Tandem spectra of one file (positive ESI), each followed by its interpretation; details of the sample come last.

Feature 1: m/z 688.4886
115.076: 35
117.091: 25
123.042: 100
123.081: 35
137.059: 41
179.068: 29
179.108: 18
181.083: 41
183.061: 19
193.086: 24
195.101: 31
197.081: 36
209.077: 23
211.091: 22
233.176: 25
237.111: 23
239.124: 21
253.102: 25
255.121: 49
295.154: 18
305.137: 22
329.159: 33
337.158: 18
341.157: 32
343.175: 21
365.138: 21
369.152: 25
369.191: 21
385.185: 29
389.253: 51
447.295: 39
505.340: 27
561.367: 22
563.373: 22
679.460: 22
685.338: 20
Low-mass fragments fit 123.081 C8H11O+. Formula candidates: C35H72NNaO8P+, score 0.38. RT 536 s.

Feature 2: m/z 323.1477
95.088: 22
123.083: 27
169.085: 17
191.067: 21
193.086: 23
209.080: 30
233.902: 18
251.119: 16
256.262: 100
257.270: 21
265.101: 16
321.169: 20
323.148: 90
Tentative composition C15H24NaO6+. This spectrum alone may not be enough to confirm it. Much of the strong signal is not assigned to this ion. RT 537 s.

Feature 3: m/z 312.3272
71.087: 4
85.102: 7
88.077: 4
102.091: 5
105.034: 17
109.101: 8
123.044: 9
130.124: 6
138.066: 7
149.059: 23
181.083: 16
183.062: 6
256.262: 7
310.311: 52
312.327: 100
Tentative composition C20H42NO+. RT 539 s.

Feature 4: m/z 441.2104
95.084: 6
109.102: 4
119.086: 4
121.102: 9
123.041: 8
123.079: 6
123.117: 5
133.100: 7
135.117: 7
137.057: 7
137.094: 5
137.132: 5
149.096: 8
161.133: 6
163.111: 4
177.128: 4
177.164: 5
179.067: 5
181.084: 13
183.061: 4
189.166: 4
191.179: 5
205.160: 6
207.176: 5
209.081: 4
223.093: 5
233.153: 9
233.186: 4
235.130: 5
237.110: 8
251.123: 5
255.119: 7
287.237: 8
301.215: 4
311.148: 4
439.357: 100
Low-mass fragments fit 161.133 C12H17+, 135.117 C10H15+, 133.100 C10H13+, 123.117 C9H15+, 121.102 C9H13+. RT 541 s.

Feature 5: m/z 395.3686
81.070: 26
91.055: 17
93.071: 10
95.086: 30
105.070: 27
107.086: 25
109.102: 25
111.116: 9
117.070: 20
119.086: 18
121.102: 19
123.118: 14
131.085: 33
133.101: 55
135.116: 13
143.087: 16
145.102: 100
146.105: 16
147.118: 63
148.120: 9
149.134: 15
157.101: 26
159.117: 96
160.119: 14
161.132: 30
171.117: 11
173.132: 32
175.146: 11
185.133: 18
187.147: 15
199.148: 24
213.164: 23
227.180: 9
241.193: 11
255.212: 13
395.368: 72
Likely formula C29H50O2 ([M+H-2H2O]+, ion C29H47+). Likely class: Steroids and steroid derivatives. Estimated probability 0.90. RT 550 s.

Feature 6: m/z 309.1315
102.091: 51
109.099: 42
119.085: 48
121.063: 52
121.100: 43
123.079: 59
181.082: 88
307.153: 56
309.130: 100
Tentative composition C14H22NaO6+. A better scan would help confirm this. Estimated probability 0.65. RT 558 s.

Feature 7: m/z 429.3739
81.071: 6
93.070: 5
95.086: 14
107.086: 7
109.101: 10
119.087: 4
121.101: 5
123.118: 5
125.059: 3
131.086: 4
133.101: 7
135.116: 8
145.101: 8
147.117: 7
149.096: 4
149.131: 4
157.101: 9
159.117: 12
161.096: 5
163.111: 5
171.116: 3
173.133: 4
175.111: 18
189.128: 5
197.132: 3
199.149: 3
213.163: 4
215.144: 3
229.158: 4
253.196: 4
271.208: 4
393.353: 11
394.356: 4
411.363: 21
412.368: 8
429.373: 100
Mass differences fit H2O to 411.363, 2 H2O to 393.353. Tentatively CCC(CCC(C)C1CCC2C3C(=O)C=C4CC(O)CCC4(C)C3CCC12C)C(C)C or a related isomer (C29H48O2, [M+H]+). Likely class: Steroids and steroid derivatives. Estimated probability 0.51. RT 561 s.
Chance of each structure for C29H48O2 [M+H]+: 24% CCC(CCC(C)C1CCC2C3C(=O)C=C4CC(O)CCC4(C)C3CCC12C)C(C)C; 10% 6alpha-hydroxystigmast-4-en-3-one, CCC(CCC(C)C1CCC2C3CC(O)C4=CC(=O)CCC4(C)C3CCC12C)C(C)C; 5% CCC(CCC(C)C1CCC2C3C(C=O)=C4CC(O)CCC4(C)C3CCC12C)C(C)C; 61% something else

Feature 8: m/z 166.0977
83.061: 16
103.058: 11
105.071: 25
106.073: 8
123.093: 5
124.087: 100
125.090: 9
Mass differences fit C2H2O to 124.087. Tentative composition C8H12N3O+. Estimated probability 0.63. RT 563 s.

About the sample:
Source: Homo sapiens
Instrument: maXis
Method: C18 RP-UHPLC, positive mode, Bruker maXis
Material: infant stool
Clinical group: preterm infant
Study: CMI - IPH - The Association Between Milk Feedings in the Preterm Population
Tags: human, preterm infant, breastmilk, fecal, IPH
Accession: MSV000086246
